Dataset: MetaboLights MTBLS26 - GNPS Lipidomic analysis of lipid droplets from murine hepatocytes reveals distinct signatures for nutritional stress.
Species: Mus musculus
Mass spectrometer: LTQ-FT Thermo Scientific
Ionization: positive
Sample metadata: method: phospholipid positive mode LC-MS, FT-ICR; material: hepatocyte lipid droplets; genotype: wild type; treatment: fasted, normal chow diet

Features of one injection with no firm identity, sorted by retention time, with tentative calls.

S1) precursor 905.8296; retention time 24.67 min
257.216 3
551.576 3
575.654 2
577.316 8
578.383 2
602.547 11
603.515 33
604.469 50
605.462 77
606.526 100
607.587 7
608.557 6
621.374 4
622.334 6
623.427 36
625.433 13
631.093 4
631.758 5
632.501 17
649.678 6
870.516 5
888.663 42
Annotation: Ion formula probably C57H110NO6+. The selected precursor is its M+1 isotope peak.

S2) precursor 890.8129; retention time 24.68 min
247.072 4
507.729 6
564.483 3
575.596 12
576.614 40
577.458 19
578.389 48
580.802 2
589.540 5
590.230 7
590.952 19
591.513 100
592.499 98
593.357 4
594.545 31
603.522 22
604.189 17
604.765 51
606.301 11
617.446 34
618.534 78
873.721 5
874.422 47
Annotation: Ion formula probably C56H108NO6+. Much of the strong signal is not assigned to this ion.

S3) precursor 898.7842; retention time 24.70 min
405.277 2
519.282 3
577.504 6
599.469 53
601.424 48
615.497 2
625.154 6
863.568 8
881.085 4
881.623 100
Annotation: Ion formula probably C55H105NNaO6+. This ion alone may not settle the call. Much of the strong signal is not assigned to this ion.

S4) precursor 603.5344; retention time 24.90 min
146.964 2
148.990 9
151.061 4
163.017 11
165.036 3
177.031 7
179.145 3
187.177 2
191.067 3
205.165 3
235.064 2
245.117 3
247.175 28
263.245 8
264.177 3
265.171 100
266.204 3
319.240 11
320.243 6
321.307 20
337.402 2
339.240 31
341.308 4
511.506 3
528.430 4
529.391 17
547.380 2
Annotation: Ion formula probably C39H71O4+. Much of the strong signal is not assigned to this ion.

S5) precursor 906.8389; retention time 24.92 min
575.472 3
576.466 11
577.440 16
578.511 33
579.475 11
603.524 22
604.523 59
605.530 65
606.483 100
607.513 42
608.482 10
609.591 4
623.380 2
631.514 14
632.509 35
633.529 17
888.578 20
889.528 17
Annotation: Ion formula probably C57H110NO6+. The selected precursor is its M+2 isotope peak.

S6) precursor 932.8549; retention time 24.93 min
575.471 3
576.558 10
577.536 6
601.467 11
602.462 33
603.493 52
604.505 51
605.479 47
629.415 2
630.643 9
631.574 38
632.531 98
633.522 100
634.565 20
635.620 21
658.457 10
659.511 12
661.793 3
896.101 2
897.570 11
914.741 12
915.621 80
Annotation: Composition C59H112NO6+; not identified further. The selected precursor is its M+2 isotope peak. Confidence 0.95.

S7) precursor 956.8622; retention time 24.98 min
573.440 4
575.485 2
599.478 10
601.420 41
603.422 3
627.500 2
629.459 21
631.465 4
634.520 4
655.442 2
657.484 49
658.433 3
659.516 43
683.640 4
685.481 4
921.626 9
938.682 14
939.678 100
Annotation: Ion formula probably C61H114NO6+. Much of the strong signal is not assigned to this ion.

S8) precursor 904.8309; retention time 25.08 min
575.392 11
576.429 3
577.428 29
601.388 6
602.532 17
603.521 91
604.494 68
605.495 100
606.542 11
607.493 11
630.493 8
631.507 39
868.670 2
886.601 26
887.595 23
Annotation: Ion formula probably C57H110NO6+. This scan alone may not settle the call. Much of the strong signal is not assigned to this ion.

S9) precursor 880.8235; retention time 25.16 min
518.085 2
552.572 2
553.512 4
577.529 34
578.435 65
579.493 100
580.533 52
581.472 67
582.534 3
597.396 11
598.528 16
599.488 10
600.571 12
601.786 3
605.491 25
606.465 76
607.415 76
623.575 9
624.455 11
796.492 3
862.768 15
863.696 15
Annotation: Ion formula probably C55H108NO6+. The selected precursor is its M+2 isotope peak.

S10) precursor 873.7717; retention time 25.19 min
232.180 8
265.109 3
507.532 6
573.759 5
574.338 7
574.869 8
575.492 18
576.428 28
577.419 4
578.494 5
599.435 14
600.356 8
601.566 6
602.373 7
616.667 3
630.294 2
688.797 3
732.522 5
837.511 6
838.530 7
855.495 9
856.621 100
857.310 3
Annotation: Ion formula probably C59H101O4+. Much of the strong signal is not assigned to this ion.

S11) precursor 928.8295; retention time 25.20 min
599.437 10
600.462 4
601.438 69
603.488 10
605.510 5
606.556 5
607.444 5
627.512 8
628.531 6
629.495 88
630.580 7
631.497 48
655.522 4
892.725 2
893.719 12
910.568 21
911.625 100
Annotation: Ion formula probably C59H110NO6+. Much of the strong signal is not assigned to this ion.

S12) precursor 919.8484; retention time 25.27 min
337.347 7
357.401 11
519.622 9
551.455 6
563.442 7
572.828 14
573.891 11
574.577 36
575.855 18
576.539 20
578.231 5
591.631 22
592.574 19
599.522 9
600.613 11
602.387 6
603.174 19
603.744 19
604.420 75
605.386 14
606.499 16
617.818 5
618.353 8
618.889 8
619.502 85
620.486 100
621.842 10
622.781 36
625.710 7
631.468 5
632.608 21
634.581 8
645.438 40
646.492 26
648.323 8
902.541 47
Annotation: Ion formula probably C57H111N2O6+. This ion alone may not settle the call. Much of the strong signal is not assigned to this ion.

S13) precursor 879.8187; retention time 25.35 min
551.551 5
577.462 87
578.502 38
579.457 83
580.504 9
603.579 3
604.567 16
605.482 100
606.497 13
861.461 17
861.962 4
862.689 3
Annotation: Ion formula probably C55H108NO6+. The selected precursor is its M+1 isotope peak.

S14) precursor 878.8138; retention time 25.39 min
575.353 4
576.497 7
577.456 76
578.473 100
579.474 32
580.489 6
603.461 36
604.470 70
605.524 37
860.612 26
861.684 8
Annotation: Ion formula probably C55H108NO6+. This scan alone may not settle the call. Much of the strong signal is not assigned to this ion.

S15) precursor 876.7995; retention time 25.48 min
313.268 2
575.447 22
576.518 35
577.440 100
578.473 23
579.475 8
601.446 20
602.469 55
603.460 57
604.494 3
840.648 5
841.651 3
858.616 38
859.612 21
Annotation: Ion formula probably C55H106NO6+. This scan alone may not settle the call. Much of the strong signal is not assigned to this ion.

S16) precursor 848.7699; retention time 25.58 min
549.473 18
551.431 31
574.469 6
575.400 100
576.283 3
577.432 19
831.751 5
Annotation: Composition C53H102NO6+; not identified further. This scan alone may not settle the call. Much of the strong signal is not assigned to this ion.
